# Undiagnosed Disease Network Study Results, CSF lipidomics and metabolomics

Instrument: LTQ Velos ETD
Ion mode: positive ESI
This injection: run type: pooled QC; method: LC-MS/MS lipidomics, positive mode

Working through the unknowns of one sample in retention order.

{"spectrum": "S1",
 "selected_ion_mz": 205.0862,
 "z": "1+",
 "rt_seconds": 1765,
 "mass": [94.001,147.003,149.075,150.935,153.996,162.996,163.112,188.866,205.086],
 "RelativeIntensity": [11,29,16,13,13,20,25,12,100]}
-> Best ion formula, uncertain: C12H13O3+. This scan alone may not settle the call.

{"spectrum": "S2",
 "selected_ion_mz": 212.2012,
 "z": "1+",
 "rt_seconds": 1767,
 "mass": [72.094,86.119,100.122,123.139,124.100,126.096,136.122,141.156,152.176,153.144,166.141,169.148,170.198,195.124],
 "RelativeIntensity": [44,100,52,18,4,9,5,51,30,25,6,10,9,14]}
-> Best ion formula, uncertain: C13H26NO+. Much of the strong signal is not assigned to this ion.

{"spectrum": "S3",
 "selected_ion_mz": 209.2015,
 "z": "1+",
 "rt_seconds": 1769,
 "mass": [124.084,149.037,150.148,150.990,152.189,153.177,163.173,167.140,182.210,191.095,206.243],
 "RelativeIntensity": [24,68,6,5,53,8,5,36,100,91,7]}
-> Best ion formula, uncertain: C13H25N2+. This scan alone may not settle the call.

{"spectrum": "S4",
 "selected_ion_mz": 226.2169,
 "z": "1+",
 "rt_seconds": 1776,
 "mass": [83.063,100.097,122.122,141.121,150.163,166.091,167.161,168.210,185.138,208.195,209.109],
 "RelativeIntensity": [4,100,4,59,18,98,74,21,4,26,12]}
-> Best ion formula, uncertain: C14H28NO+. This scan alone may not settle the call. Much of the strong signal is not assigned to this ion.

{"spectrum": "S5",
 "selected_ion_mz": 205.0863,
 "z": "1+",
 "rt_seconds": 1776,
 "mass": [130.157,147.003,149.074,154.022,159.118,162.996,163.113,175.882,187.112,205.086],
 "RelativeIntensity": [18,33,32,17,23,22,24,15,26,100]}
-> Best ion formula, uncertain: C12H13O3+. This scan alone may not settle the call.

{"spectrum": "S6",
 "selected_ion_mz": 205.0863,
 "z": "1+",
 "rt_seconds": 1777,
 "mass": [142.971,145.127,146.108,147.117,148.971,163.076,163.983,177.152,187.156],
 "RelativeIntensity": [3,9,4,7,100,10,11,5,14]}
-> The ion is C12H13O3+. This scan alone may not settle the call. Much of the strong signal is not assigned to this ion.

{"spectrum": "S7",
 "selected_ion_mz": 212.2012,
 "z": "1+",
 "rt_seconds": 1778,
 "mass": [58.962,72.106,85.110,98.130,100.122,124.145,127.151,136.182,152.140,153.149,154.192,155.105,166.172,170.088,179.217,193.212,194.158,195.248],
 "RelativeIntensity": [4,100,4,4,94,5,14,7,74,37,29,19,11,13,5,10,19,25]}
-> Best ion formula, uncertain: C13H26NO+.

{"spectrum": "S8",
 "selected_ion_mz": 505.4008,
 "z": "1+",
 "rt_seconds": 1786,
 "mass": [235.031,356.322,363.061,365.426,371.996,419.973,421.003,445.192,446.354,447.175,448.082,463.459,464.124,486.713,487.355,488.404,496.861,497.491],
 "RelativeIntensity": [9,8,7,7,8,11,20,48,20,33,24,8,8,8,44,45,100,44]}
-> Best ion formula, uncertain: C30H53N2O4+. This scan alone may not settle the call.

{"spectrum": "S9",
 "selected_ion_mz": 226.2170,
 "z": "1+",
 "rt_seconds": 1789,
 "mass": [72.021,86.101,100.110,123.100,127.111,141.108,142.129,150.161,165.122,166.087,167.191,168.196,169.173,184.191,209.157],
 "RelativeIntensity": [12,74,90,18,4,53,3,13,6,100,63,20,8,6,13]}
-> Best ion formula, uncertain: C14H28NO+. This scan alone may not settle the call. Much of the strong signal is not assigned to this ion.

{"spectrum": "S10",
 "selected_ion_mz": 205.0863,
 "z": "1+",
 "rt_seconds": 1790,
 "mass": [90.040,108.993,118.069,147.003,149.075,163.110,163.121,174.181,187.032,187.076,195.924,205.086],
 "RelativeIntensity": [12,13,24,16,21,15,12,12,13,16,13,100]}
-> Best ion formula, uncertain: C12H13O3+.

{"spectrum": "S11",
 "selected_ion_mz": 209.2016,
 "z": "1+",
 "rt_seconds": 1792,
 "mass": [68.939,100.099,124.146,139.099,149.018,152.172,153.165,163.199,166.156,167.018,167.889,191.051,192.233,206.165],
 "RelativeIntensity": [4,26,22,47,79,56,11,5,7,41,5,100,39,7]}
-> The ion is C13H25N2+. This scan alone may not settle the call.

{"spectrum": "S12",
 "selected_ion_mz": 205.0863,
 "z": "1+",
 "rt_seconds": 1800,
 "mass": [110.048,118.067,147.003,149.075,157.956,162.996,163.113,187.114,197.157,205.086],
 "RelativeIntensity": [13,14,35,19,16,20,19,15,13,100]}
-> Best ion formula, uncertain: C12H13O3+. This scan alone may not settle the call.

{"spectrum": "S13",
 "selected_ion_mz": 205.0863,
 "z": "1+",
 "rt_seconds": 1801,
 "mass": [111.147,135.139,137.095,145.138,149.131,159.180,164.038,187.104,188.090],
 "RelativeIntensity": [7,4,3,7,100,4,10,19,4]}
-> Best ion formula, uncertain: C12H13O3+. This scan alone may not settle the call. Much of the strong signal is not assigned to this ion.

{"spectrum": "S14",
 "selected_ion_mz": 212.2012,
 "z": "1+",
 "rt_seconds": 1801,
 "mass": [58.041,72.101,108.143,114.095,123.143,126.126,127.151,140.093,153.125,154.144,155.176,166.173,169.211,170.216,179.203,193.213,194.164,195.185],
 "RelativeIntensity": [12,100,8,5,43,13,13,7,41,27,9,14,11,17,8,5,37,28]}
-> Best ion formula, uncertain: C13H26NO+. This scan alone may not settle the call.

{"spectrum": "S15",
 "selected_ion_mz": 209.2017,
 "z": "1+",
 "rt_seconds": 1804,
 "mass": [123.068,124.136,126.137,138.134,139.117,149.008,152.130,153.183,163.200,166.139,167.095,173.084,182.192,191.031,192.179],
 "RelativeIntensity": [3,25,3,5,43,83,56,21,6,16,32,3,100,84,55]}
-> The ion is C13H25N2+. This scan alone may not settle the call.

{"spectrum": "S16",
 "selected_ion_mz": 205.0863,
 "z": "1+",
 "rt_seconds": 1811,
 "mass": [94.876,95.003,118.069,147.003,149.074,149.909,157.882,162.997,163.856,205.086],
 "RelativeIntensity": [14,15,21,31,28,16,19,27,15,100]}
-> Best ion formula, uncertain: C12H13O3+. This scan alone may not settle the call.

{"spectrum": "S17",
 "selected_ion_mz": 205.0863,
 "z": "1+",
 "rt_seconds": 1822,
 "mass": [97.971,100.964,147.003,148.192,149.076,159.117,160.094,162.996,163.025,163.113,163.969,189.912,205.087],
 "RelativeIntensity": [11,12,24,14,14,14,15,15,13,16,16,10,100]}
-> Best ion formula, uncertain: C12H13O3+. This scan alone may not settle the call.

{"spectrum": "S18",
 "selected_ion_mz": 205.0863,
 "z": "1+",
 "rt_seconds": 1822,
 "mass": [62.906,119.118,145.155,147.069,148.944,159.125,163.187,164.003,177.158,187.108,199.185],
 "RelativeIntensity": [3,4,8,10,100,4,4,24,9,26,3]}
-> Best ion formula, uncertain: C12H13O3+. This scan alone may not settle the call. Much of the strong signal is not assigned to this ion.

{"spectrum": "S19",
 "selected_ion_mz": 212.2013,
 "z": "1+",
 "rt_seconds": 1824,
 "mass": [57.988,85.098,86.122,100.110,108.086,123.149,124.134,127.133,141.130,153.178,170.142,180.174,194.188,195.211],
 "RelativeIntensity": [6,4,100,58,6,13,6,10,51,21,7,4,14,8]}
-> Best ion formula, uncertain: C13H26NO+. This scan alone may not settle the call. Much of the strong signal is not assigned to this ion.

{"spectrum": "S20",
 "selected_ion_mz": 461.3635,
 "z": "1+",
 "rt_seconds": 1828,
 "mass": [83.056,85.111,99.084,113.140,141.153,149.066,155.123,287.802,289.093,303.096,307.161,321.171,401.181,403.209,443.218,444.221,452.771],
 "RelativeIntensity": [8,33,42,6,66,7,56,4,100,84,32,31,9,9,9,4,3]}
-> Best ion formula, uncertain: C29H49O4+. Another ion of the same compound would help confirm this. Much of the strong signal is not assigned to this ion.

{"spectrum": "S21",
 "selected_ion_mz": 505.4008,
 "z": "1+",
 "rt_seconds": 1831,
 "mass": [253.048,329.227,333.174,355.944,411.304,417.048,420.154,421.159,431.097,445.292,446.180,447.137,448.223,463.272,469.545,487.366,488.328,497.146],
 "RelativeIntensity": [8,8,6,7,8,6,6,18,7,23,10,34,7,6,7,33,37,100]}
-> Best ion formula, uncertain: C30H53N2O4+. This scan alone may not settle the call.

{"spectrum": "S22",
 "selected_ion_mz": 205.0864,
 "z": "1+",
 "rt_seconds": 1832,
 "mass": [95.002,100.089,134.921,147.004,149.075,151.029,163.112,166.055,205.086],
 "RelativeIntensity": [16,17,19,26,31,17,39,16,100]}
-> Best ion formula, uncertain: C12H13O3+. This scan alone may not settle the call.

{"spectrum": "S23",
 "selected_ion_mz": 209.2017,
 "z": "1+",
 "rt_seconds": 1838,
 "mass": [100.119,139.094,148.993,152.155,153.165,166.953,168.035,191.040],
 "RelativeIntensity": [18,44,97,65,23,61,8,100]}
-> Reads as siloxane background ion. This scan alone may not settle the call.

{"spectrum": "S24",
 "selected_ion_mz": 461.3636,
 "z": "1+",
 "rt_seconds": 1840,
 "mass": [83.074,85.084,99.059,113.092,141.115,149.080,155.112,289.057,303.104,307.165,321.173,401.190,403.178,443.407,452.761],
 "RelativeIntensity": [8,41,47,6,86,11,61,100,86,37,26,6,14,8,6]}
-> Best ion formula, uncertain: C29H49O4+. Another ion of the same compound would help confirm this. Much of the strong signal is not assigned to this ion.

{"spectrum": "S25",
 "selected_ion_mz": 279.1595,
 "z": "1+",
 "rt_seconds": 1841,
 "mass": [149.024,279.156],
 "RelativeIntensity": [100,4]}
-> C16H23O4+; most likely C16H22O4 as [M+H]+. No structure assigned.
Annotated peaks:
- 149.024 = C8H5O3+
Possible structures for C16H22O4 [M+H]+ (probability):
- Dibutyl phthalate, CCCCOC(=O)c1ccccc1C(=O)OCCCC (0.30)
- Diisobutyl phthalate, CC(C)COC(=O)c1ccccc1C(=O)OCC(C)C (0.05)
- Octyl hydrogen phthalate, CCCCCCCCOC(=O)c1ccccc1C(=O)O (0.05)
- not listed (0.60)
